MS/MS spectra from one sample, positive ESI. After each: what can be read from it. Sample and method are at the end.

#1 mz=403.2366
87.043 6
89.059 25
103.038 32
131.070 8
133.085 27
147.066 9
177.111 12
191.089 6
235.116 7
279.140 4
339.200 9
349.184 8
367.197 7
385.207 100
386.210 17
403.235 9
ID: Likely magnesium adduct ion: MgC14H36N4O6Na+. Confidence 0.73. Elutes at 2.7 min.

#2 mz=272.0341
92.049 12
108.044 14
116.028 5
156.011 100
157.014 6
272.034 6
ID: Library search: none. Formula candidates: C9H10N3O5S+ 0.20. Small ions: 108.044 C6H6NO+, 92.049 C6H6N+. Elutes at 2.8 min.

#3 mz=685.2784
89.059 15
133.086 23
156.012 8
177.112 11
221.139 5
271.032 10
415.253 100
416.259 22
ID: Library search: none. Formula: undetermined. Small ions: 133.086 C6H13O3+, 89.059 C4H9O2+. Elutes at 2.8 min.

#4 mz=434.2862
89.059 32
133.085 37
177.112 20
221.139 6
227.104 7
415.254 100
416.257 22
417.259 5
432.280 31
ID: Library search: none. Formula: undetermined. Small ions: 133.085 C6H13O3+, 89.059 C4H9O2+. Elutes at 2.8 min.

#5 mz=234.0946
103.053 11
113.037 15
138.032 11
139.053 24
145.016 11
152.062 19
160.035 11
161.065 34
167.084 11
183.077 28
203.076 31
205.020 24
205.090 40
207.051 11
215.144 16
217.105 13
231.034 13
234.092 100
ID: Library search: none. Formula: undetermined. Small ions: 103.053 C8H7+. Elutes at 2.8 min.

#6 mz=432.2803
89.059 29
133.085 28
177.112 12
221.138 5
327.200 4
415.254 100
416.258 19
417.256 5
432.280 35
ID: Likely Nonaethylene glycol, OCCOCCOCCOCCOCCOCCOCCOCCOCCO (C18H38O10, [M+NH4]+). Confidence 0.87. Elutes at 2.9 min.
Chance of each structure for C18H38O10 [M+NH4]+: 87% Nonaethylene glycol, OCCOCCOCCOCCOCCOCCOCCOCCOCCO | 13% something else
Annotated peaks: 89.059: C4H9O2+ | 133.085: C6H13O3+ | 177.112: C8H17O4+ | 221.138: C10H21O5+ | 327.200: C14H31O8+ | 415.254: C18H39O10+ loss of NH3 | 432.280: C18H42NO10+ (precursor)

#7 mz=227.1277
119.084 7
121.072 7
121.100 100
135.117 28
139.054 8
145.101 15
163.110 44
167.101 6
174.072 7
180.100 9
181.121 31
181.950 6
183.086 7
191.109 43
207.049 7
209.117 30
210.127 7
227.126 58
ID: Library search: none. Formula: undetermined. Losses from the precursor: H2O to 209.117, CH2O2 + H2O to 163.110. Elutes at 2.9 min.

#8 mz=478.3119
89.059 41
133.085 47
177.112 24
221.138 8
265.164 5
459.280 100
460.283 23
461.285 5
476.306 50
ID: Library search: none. Formula: undetermined. Small ions: 133.085 C6H13O3+, 89.059 C4H9O2+. Elutes at 2.9 min.

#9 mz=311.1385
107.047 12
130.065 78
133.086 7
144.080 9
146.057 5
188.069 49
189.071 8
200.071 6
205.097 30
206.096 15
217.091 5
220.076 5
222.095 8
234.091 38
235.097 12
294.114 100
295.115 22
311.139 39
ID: C18H19N2O3+; most likely C18H18N2O3 as [M+H]+. No structure assigned. This scan alone may not settle the call. Confidence 0.75. Elutes at 2.9 min.
Annotated peaks: 130.065: C9H8N+ | 144.080: C10H10N+ | 188.069: C11H10NO2+ | 200.071: C12H10NO2+ | 205.097: C11H13N2O2+ | 206.096: C15H12N+ | 220.076: C15H10NO+ loss of C3H9NO2 | 234.091: C16H12NO+ loss of C2H7NO2 | 311.139: C18H19N2O3+ (precursor)

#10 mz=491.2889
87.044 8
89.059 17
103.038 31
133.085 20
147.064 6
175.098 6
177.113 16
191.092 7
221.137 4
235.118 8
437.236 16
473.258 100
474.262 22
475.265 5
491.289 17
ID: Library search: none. Formula: undetermined. Small ions: 133.085 C6H13O3+, 103.038 C4H7O3+, 89.059 C4H9O2+, 87.044 C4H7O2+. Elutes at 2.9 min.

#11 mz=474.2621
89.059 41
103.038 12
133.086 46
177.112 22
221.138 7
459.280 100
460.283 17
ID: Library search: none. Formula: undetermined. Small ions: 133.086 C6H13O3+, 103.038 C4H7O3+, 89.059 C4H9O2+. Elutes at 2.9 min.

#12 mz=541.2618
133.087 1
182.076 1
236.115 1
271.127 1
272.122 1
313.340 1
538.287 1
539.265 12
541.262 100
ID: Best ion formula, uncertain: C22H46KO12+. This ion alone may not settle the call. Elutes at 3.0 min.

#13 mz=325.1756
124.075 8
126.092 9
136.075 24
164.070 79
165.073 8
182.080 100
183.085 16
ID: Best ion formula, uncertain: C16H25N2O5+. This ion alone may not settle the call. Confidence 0.79. Elutes at 3.0 min.
Annotated peaks: 124.075: C7H10NO+ | 126.092: C7H12NO+ | 136.075: C8H10NO+ | 164.070: C9H10NO2+ | 182.080: C9H12NO3+

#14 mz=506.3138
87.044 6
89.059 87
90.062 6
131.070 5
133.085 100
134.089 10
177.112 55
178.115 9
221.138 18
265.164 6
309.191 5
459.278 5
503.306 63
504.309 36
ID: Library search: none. Formula: undetermined. Small ions: 133.085 C6H13O3+, 131.070 C6H11O3+, 89.059 C4H9O2+, 87.044 C4H7O2+. Elutes at 3.0 min.

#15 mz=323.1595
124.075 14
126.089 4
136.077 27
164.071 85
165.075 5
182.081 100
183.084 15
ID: Best ion formula, uncertain: C16H23N2O5+. Confidence 0.51. Elutes at 3.0 min.
Annotated peaks: 124.075: C7H10NO+ | 164.071: C9H10NO2+ | 182.081: C9H12NO3+

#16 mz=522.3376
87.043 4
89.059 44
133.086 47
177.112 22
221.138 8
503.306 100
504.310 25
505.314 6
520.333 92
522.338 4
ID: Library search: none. Formula: undetermined. Small ions: 133.086 C6H13O3+, 89.059 C4H9O2+. Elutes at 3.0 min.

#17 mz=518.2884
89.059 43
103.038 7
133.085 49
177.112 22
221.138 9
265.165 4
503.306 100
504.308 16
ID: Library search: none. Formula: undetermined. Small ions: 133.085 C6H13O3+, 103.038 C4H7O3+, 89.059 C4H9O2+. Elutes at 3.0 min.

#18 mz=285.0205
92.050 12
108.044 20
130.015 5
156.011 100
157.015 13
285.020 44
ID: Likely Sulfachloropyridazine, Nc1ccc(S(=O)(=O)Nc2ccc(Cl)nn2)cc1 (C10H9ClN4O2S, [M+H]+). Confidence 0.88. Elutes at 3.0 min.
Chance of each structure for C10H9ClN4O2S [M+H]+: 88% Sulfachloropyridazine, Nc1ccc(S(=O)(=O)Nc2ccc(Cl)nn2)cc1 | 4% Sulfaclozine, Nc1ccc(S(=O)(=O)Nc2cncc(Cl)n2)cc1 | 8% something else
Annotated peaks: 92.050: C6H6N+ | 108.044: C6H6NO+ | 156.011: C6H6NO2S+ | 285.020: C10H10ClN4O2S+ (precursor)

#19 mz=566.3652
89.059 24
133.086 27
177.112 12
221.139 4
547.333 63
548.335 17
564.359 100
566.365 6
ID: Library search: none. Formula: undetermined. Small ions: 133.086 C6H13O3+, 89.059 C4H9O2+. Elutes at 3.1 min.

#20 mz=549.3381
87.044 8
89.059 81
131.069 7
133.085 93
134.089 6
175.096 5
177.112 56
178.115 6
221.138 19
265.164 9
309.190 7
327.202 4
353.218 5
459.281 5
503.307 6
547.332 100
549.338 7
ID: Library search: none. Formula: undetermined. Small ions: 133.085 C6H13O3+, 89.059 C4H9O2+, 87.044 C4H7O2+. Elutes at 3.1 min.

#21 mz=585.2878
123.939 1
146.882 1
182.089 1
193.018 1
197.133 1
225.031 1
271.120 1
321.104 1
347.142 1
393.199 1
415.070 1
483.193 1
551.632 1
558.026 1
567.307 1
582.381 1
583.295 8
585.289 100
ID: Best ion formula, uncertain: C24H50KO13+. This scan alone may not settle the call. Elutes at 3.1 min.

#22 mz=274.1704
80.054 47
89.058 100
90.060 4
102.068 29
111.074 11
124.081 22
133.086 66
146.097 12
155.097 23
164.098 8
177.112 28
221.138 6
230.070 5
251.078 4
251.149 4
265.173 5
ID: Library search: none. Formula: undetermined. Elutes at 3.1 min.

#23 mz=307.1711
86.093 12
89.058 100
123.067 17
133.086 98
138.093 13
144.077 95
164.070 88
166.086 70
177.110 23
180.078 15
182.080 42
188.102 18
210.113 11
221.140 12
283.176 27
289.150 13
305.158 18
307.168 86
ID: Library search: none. Formula: undetermined. Elutes at 3.1 min.

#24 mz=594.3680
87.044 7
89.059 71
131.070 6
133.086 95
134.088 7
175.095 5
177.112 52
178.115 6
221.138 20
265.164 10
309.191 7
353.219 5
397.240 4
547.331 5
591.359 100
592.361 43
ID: C25H56NO14+; most likely C25H52O14 as [M+NH4]+. No structure assigned. Confidence 0.89. Elutes at 3.1 min.
Chance of each structure for C25H52O14 [M+NH4]+: 8% OCCOCCOCCOCCOCCOCCOCCOCCOCCOCCOCCOCCOCO (in silico) | 5% OCCOCCOCCOCCOCCOCCOCCOCCOCCOCCOCCOCC(O)CO (in silico) | 87% something else
Annotated peaks: 87.044: C4H7O2+ | 89.059: C4H9O2+ | 131.070: C6H11O3+ | 133.086: C6H13O3+ | 175.095: C8H15O4+ | 177.112: C8H17O4+ | 221.138: C10H21O5+ | 265.164: C12H25O6+ | 547.331: C24H51O13+ loss of CH5NO

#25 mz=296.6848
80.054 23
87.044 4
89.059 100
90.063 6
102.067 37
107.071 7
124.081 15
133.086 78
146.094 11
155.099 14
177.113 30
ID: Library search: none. Formula: undetermined. Small ions: 89.059 C4H9O2+. Elutes at 3.2 min.

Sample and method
Species: Homo sapiens
Acquired on: maXis
Study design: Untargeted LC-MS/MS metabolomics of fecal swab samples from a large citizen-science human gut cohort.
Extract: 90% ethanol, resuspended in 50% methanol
Material: feces
Clinical group: unhealthy (not otherwise specified)
Study: AmericanGut3K dataset
MassIVE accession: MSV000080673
